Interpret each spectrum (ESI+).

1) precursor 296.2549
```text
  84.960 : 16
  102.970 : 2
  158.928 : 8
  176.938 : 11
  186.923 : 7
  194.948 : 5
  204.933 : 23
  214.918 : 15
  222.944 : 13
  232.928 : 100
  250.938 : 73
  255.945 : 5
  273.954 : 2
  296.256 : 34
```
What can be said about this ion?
Likely inorganic or metal-containing ion. Confidence 0.80. Eluted at 5.0 min.

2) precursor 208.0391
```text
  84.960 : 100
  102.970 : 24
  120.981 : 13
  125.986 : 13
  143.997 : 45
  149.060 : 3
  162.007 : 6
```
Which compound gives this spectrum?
Probably not a sample metabolite as such: calcium adduct ion, CaC7H10N3O2+. Confidence 0.80. Eluted at 5.2 min.

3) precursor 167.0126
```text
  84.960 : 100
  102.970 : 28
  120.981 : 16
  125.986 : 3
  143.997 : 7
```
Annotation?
Likely inorganic or metal-containing ion. Confidence 0.80. Eluted at 5.1 min.

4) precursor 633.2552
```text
  136.076 : 2
  148.076 : 3
  162.078 : 2
  162.092 : 2
  172.076 : 2
  187.087 : 3
  188.071 : 2
  189.102 : 2
  190.086 : 4 C11H12NO2+
  205.097 : 7 C11H13N2O2+
  225.102 : 3
  227.118 : 3
  229.097 : 4
  255.112 : 14 C15H15N2O2+
  257.129 : 2
  271.110 : 3
  271.144 : 5 C16H19N2O2+
  273.123 : 3
  281.127 : 2
  283.108 : 3
  284.115 : 3
  285.124 : 4
  286.131 : 7
  287.138 : 2
  299.138 : 100 C17H19N2O3+
  300.142 : 10
  301.117 : 6
  315.132 : 2
  317.113 : 2
  326.125 : 3
  327.133 : 5 C18H19N2O4+
  411.155 : 3
  427.150 : 7 C22H23N2O7+
  429.165 : 9 C22H25N2O7+
  633.255 : 15 C33H37N4O9+ (precursor)
```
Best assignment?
Best ion formula, uncertain: C33H37N4O9+. Confidence 0.66. Eluted at 5.0 min.

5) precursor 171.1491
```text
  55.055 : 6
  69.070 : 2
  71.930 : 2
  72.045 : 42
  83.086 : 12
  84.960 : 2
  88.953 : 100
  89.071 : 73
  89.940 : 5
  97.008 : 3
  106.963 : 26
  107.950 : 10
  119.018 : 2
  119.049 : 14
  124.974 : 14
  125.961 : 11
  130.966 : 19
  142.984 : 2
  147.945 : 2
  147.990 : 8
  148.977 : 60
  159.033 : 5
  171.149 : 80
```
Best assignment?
Likely formula C9H18N2O ([M+H]+, ion C9H19N2O+). Some main peaks are unassigned, so the spectrum may be mixed. Eluted at 5.2 min.

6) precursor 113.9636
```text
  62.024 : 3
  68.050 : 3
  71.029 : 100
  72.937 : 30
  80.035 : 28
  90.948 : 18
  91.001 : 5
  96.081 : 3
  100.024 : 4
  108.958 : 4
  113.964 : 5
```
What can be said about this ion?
Probably not a sample metabolite as such: iron adduct ion, FeC2H4NO+. A better scan would help confirm this. Confidence 0.95. Eluted at 5.0 min.

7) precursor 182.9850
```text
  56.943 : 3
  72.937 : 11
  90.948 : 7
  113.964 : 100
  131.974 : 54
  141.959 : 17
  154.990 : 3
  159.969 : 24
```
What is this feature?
Likely inorganic or metal-containing ion. Confidence 0.80. Eluted at 5.1 min.

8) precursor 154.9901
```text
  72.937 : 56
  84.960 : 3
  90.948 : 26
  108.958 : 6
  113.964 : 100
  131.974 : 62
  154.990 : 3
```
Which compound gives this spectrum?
Likely inorganic or metal-containing ion. Confidence 0.80. Eluted at 5.2 min.

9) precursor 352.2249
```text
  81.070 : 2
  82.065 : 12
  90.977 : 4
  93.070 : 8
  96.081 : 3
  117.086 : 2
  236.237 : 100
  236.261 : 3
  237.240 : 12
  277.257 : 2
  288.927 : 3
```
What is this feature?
Best ion formula, uncertain: C21H31NNaO2+. This ion alone may not settle the call. Eluted at 5.0 min.

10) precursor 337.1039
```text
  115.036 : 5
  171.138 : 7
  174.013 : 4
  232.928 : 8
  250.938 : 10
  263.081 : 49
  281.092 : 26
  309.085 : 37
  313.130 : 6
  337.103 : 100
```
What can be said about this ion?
Composition C18H18NaO5+; not identified further. This ion alone may not settle the call. Eluted at 5.0 min.

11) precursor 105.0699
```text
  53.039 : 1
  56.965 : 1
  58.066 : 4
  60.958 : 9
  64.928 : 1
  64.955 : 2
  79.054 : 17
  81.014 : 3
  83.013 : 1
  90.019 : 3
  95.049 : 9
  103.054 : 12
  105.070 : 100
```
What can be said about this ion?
Composition C8H9+; not identified further. A better scan would help confirm this. Eluted at 5.1 min.

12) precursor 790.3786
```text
  69.034 : 8 C4H5O+
  93.070 : 3
  105.070 : 100 C8H9+
  106.073 : 4
  111.044 : 3
  119.049 : 3
  121.065 : 37 C8H9O+
  129.054 : 5 C6H9O3+
  147.065 : 6 C6H11O4+
  267.122 : 6 C14H19O5+
  387.180 : 13 C22H27O6+
```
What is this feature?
Likely formula C22H26O6 ([2M+NH4]+, ion C44H56NO12+). This ion alone may not settle the call. Confidence 0.79. Eluted at 5.1 min.

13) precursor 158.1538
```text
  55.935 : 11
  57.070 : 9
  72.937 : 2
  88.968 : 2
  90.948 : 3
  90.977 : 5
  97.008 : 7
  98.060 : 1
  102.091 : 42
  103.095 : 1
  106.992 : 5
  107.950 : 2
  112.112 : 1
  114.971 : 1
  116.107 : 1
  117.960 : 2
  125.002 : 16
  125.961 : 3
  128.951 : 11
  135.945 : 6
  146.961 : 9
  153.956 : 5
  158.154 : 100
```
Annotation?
Likely formula C9H19NO ([M+H]+, ion C9H20NO+). Eluted at 5.0 min.

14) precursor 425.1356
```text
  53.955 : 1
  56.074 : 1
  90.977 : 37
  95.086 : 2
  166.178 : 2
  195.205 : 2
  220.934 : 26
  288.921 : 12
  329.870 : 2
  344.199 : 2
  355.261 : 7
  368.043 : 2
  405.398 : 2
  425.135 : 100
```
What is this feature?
Best ion formula, uncertain: C22H26KO6+. This ion alone may not settle the call. Eluted at 5.0 min.

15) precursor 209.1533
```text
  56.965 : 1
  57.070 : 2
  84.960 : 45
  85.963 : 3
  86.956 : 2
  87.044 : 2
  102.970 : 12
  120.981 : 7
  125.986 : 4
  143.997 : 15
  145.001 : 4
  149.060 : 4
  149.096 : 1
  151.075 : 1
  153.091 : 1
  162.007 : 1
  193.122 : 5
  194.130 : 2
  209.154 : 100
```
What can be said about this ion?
Best ion formula, uncertain: C13H21O2+. This ion alone may not settle the call. Eluted at 5.1 min.

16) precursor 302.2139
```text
  55.055 : 7 C4H7+
  57.070 : 4
  67.055 : 17 C5H7+
  69.070 : 17 C5H9+
  71.049 : 4
  81.070 : 39 C6H9+
  83.086 : 18 C6H11+
  85.065 : 4 C5H9O+
  91.054 : 5 C7H7+
  93.070 : 10 C7H9+
  95.085 : 47 C7H11+
  97.101 : 14 C7H13+
  105.070 : 6 C8H9+ (loss of C8H23NO2S)
  107.086 : 12 C8H11+ (loss of C8H21NO2S)
  109.101 : 44 C8H13+ (loss of C8H19NO2S)
  111.117 : 5 C8H15+ (loss of C8H17NO2S)
  119.085 : 16 C9H11+ (loss of C7H21NO2S)
  121.101 : 8 C9H13+ (loss of C7H19NO2S)
  123.080 : 6 C8H11O+ (loss of C8H21NOS)
  123.117 : 16 C9H15+ (loss of C7H17NO2S)
  125.096 : 3
  133.101 : 25 C10H13+ (loss of C6H19NO2S)
  135.117 : 5 C10H15+ (loss of C6H17NO2S)
  137.096 : 9 C9H13O+ (loss of C7H19NOS)
  147.117 : 11 C11H15+ (loss of C5H17NO2S)
  149.133 : 7 C11H17+ (loss of C5H15NO2S)
  151.112 : 7 C10H15O+ (loss of C6H17NOS)
  161.132 : 6 C12H17+ (loss of C4H15NO2S)
  163.148 : 12 C12H19+ (loss of C4H13NO2S)
  165.164 : 100 C12H21+ (loss of C4H11NO2S)
  166.167 : 8
  189.164 : 70 C14H21+ (loss of C2H11NO2S)
  190.167 : 6
  207.174 : 37 C14H23O+ (loss of C2H9NOS)
  225.185 : 4
  285.188 : 18 C16H29O2S+ (loss of NH3)
```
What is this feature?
Best ion formula, uncertain: C16H32NO2S+. Confidence 0.81. Eluted at 5.2 min.
